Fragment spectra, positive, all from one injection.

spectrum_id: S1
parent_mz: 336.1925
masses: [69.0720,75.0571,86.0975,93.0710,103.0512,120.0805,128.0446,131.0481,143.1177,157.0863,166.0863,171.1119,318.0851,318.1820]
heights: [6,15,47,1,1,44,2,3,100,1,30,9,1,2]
annotation: [null,null,"C5H12N+",null,null,"C8H10N+",null,null,"C7H15N2O+",null,"C9H12NO2+","C8H15N2O2+",null,null]
Assignment: [M+H]+ of C17H25N3O4; a weak lead is Gly-Leu-Phe, CC(C)CC(NC(=O)CN)C(=O)NC(Cc1ccccc1)C(=O)O or something close to it. It comes off at 11.8 min.
Candidates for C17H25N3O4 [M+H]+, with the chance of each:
Gly-Ile-Phe, CCC(C)C(NC(=O)CN)C(=O)NC(Cc1ccccc1)C(=O)O (22%)
Gly-Leu-Phe, CC(C)CC(NC(=O)CN)C(=O)NC(Cc1ccccc1)C(=O)O (19%)
none of these (59%)

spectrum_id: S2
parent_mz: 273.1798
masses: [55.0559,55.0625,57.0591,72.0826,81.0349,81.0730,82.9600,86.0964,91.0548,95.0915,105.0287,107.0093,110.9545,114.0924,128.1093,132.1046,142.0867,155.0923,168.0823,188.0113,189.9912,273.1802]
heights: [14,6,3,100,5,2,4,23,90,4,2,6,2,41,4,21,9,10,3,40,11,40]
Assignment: Ion formula C13H25N2O4+; adduct and structure open. This scan alone may not settle the call. It comes off at 11.9 min.

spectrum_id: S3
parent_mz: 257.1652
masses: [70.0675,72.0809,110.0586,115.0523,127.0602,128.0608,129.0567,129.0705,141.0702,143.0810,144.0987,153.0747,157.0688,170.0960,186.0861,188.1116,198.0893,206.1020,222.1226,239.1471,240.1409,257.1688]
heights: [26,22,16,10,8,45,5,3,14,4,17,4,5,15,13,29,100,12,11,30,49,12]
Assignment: Tentative composition C16H21N2O+. Some main peaks are unassigned, so the spectrum may be mixed. It comes off at 11.8 min.

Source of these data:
Source given for the study: vinegar
Acquired on: Agilent 5977B,  TripleTOF5600
Sample: material: commercial vinegar
Project: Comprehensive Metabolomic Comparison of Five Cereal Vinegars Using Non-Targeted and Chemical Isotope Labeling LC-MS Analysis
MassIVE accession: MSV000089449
